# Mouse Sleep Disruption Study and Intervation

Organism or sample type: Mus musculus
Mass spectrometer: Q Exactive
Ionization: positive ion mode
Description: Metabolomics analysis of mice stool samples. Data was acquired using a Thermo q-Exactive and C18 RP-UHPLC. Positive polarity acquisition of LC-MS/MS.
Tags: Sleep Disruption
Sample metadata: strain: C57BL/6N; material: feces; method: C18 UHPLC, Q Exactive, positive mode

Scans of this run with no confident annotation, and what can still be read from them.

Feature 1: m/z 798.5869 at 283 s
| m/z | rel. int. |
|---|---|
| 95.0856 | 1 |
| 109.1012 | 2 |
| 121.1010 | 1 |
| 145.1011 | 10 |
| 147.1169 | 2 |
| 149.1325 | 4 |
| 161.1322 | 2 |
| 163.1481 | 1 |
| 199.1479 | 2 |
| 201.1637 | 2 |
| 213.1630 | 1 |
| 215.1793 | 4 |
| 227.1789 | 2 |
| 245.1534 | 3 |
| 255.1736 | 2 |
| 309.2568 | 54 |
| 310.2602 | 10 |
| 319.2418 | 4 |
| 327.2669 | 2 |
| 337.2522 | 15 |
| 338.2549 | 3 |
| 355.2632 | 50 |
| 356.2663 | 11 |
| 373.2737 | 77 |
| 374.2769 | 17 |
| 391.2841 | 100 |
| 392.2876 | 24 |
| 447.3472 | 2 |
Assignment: [2M+NH4]+ of C24H38O4; probably 12-Ketolithocholic acid, CC(CCC(=O)O)C1CCC2C3CCC4CC(O)CCC4(C)C3CC(=O)C12C or a near isomer. Class: Steroids and steroid derivatives. Another ion of the same compound would help confirm this. (p = 0.78)

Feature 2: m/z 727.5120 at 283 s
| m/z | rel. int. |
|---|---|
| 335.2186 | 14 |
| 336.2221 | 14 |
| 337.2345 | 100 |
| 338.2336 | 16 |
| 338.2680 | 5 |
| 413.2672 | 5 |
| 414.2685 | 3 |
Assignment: Best ion formula, uncertain: C42H72NaO8+. (p = 0.65)

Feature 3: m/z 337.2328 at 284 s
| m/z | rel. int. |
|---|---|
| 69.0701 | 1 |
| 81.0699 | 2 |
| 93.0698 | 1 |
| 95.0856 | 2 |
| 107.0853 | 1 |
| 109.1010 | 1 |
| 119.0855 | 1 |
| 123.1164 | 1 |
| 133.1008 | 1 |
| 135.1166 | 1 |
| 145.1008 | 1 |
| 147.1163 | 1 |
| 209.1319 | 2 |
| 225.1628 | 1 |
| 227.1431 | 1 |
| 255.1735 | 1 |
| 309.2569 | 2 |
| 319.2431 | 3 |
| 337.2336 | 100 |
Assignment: Best ion formula, uncertain: C18H34NaO4+. This scan alone may not settle the call. (p = 0.58).
Possible structures for C18H34O4 [M+Na]+ (probability): 0.12 18-hydroxy-(9,10)-epoxy-octadecanoate, O=C(O)CCCCCCCC1OC1CCCCCCCCO; 0.03 8-hydroxy-8-(3-octyloxiran-2-yl)octanoic acid, CCCCCCCCC1OC1C(O)CCCCCCC(=O)O; 0.85 other

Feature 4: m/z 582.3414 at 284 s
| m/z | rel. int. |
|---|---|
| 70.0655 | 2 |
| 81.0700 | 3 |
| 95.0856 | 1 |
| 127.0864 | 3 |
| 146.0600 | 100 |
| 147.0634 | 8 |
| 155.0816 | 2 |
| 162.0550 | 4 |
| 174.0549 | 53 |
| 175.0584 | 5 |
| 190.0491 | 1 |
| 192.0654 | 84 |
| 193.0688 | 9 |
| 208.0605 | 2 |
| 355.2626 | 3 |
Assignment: Best ion formula, uncertain: C34H48NO7+. (p = 0.51)

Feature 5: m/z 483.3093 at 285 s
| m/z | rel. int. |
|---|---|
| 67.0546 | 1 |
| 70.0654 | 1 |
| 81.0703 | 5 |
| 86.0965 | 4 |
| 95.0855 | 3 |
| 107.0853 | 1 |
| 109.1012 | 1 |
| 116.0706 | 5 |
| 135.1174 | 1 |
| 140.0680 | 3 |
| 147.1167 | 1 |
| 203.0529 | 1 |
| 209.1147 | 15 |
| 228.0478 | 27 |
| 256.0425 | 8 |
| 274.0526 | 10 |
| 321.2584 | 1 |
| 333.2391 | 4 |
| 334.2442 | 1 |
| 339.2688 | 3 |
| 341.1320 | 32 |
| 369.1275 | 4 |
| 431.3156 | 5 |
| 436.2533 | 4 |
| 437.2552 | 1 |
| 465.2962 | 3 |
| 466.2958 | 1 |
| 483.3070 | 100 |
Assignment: Small ions: 116.0706 C5H10NO2+, 95.0855 C7H11+, 86.0965 C5H12N+, 81.0703 C6H9+.

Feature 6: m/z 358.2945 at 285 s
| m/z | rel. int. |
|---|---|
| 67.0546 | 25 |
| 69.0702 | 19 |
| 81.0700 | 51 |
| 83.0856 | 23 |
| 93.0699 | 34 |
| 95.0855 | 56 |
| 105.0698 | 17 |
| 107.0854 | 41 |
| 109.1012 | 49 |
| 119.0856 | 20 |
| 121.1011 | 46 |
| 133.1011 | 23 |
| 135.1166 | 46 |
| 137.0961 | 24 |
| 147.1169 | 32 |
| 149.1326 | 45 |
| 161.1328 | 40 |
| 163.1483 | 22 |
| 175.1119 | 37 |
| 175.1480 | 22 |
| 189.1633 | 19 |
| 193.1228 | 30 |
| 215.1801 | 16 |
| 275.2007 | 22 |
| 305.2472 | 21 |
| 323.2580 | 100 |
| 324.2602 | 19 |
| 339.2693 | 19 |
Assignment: Fragment formulas: 323.2580 C20H35O3+, 135.1166 C10H15+, 121.1011 C9H13+, 109.1012 C8H13+, 95.0855 C7H11+, 81.0700 C6H9+. Best ion formula, uncertain: C20H40NO4+. (p = 0.62)

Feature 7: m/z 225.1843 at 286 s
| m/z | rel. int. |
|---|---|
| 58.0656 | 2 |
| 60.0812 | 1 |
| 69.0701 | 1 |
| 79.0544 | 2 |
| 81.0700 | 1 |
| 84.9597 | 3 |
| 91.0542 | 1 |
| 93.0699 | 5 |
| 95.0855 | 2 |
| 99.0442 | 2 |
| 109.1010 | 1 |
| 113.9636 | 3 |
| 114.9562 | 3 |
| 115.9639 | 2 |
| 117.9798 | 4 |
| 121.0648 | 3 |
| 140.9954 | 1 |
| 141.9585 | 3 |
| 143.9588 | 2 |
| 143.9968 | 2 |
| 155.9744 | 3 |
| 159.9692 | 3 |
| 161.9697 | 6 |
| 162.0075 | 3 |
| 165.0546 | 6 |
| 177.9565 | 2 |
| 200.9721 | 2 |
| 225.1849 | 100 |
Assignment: Best ion formula, uncertain: C14H25O2+.

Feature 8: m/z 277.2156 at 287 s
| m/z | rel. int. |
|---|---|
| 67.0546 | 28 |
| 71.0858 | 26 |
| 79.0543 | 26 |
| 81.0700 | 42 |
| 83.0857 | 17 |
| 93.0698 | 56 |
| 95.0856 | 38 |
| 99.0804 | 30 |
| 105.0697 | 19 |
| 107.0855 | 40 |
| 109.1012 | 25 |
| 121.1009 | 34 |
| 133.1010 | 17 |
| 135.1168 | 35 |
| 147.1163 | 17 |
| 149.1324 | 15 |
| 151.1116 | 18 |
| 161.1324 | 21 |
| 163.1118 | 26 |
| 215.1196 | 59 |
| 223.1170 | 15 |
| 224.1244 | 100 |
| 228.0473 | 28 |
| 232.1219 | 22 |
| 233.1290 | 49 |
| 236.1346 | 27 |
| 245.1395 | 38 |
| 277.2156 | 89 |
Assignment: Composition C18H29O2+; not identified further. (p = 0.97)

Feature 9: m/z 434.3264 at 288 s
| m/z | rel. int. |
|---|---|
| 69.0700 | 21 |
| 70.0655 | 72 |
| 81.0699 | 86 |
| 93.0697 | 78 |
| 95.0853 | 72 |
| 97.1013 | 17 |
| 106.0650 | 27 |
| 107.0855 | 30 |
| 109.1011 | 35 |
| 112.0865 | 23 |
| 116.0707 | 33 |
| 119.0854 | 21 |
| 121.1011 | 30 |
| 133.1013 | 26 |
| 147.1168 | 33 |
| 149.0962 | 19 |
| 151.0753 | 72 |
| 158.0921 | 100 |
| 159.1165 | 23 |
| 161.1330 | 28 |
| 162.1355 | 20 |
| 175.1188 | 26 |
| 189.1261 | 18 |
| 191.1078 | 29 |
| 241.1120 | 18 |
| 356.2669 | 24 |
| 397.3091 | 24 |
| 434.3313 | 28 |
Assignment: Best ion formula, uncertain: C26H44NO4+. (p = 0.84)

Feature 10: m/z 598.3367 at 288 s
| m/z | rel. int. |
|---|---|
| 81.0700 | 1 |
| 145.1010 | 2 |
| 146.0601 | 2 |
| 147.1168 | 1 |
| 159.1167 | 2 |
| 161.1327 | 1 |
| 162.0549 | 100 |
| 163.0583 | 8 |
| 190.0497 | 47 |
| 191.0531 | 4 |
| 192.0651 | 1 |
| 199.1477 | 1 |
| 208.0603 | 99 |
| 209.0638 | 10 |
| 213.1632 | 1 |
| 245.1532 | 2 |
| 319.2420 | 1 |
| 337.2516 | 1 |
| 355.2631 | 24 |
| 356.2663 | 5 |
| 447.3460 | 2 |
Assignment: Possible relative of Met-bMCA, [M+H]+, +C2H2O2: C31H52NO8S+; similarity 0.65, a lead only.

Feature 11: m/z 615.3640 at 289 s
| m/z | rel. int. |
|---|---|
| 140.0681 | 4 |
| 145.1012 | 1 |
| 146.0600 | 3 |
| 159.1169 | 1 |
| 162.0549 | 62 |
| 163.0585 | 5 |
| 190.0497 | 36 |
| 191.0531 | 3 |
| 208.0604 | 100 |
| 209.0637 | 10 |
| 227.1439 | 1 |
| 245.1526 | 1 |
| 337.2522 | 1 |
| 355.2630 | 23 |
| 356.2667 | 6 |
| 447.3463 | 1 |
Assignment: Best ion formula, uncertain: C34H51N2O8+. Class: Steroids and steroid derivatives. (p = 0.65)

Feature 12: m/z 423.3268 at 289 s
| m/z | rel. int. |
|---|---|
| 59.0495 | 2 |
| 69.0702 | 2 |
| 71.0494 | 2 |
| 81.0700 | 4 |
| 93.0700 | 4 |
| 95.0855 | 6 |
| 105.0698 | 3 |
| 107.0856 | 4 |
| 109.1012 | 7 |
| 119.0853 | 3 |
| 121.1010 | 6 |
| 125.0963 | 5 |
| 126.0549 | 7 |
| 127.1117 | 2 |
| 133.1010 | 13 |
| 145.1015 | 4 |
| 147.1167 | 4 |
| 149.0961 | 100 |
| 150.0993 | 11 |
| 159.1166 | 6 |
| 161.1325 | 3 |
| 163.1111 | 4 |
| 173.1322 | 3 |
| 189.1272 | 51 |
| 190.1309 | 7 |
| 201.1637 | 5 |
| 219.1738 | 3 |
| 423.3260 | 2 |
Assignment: Fragment formulas: 189.1272 C13H17O+, 149.0961 C10H13O+. Best ion formula, uncertain: C29H43O2+. (p = 0.84)

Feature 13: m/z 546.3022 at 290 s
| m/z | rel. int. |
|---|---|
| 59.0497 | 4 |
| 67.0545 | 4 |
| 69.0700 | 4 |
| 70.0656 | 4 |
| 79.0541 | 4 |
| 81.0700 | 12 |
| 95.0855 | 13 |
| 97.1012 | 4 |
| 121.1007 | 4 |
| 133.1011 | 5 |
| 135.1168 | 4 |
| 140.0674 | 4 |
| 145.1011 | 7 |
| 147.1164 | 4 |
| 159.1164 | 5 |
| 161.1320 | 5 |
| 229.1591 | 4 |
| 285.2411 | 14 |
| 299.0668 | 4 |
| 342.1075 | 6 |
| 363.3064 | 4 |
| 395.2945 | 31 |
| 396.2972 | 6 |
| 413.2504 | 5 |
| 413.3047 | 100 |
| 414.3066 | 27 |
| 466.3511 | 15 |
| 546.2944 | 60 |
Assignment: Small ions: 145.1011 C11H13+, 133.1011 C10H13+, 95.0855 C7H11+, 81.0700 C6H9+.

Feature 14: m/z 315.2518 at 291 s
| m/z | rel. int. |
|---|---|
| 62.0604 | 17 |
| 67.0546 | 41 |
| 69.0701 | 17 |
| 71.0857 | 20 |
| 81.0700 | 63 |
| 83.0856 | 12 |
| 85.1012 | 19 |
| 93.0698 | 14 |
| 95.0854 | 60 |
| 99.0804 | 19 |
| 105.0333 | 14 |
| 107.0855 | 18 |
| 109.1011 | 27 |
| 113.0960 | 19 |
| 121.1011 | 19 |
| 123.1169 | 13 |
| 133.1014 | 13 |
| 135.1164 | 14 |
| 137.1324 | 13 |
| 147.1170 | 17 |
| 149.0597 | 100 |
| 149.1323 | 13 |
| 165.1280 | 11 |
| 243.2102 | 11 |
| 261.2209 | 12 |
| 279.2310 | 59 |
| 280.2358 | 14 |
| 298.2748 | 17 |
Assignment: Ion C18H35O4+, likely [M+H]+ of C18H34O4; structure open. Class: Fatty Acyls. (p = 0.75)

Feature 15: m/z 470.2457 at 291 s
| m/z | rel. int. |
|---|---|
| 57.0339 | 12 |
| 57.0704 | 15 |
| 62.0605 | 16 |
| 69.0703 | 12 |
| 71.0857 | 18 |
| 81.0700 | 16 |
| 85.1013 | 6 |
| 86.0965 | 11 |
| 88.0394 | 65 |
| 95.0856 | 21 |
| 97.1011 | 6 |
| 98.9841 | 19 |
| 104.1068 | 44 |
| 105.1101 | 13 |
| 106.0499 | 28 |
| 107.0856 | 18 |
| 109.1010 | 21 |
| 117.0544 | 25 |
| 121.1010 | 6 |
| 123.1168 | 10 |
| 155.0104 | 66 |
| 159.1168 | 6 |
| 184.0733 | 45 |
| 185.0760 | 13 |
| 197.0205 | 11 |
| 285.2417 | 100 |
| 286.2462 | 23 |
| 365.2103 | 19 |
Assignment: Small ions: 117.0544 C5H9O3+, 106.0499 C3H8NO3+, 104.1068 C5H14NO+, 95.0856 C7H11+, 88.0394 C3H6NO2+. Commonly read as 104.1068 (choline), though other structures fit.

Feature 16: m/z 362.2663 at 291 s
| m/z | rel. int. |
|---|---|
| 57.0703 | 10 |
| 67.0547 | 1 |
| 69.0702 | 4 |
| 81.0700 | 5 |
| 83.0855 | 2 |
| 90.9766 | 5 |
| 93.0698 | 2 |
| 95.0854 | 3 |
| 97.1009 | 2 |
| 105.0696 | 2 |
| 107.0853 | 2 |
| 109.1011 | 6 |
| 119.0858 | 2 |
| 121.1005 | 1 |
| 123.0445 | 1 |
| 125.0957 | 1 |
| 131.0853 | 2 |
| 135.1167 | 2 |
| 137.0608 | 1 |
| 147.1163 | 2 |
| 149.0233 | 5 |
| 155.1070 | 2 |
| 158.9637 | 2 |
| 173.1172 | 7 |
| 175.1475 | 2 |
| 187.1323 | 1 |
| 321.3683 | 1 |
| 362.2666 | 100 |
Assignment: Fragment formulas: 173.1172 C9H17O3+, 57.0703 C4H9+. Ion C20H37NNaO3+, likely [M+Na]+ of C20H37NO3; structure open. (p = 0.72)

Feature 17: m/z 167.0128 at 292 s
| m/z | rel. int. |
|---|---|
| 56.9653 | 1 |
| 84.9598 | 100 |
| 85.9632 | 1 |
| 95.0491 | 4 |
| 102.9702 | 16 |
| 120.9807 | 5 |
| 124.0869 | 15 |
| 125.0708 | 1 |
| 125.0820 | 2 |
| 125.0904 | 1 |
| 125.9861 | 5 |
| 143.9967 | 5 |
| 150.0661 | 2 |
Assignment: Likely inorganic or metal-containing ion. (p = 0.80)

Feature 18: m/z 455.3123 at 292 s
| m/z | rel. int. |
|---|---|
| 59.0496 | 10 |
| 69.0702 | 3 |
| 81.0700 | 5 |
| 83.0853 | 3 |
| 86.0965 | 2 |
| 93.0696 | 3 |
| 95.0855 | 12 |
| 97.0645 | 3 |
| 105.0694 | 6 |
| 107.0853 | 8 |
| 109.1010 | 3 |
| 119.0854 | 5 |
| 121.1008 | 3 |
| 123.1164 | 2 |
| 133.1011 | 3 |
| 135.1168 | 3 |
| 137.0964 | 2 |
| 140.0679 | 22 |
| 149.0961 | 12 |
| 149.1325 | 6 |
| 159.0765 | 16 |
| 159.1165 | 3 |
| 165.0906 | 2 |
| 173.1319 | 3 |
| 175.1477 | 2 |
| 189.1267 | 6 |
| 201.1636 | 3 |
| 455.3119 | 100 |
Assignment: Small ions: 149.1325 C11H17+, 107.0853 C8H11+, 105.0694 C8H9+, 95.0855 C7H11+, 59.0496 C3H7O+.

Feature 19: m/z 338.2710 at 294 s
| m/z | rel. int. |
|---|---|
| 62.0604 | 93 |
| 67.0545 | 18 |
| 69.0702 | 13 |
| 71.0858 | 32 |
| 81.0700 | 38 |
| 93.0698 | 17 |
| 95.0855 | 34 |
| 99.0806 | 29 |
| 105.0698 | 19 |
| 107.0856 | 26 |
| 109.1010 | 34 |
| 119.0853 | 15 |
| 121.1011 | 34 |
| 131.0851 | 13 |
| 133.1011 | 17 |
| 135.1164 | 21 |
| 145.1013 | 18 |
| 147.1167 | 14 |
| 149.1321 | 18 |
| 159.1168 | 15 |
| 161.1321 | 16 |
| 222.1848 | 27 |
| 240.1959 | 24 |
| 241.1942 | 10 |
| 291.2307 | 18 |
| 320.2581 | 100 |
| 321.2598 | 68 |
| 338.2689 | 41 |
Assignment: Tentatively the lipid NAE 18:3;O (C20H35NO3, [M+H]+). (p = 0.70)
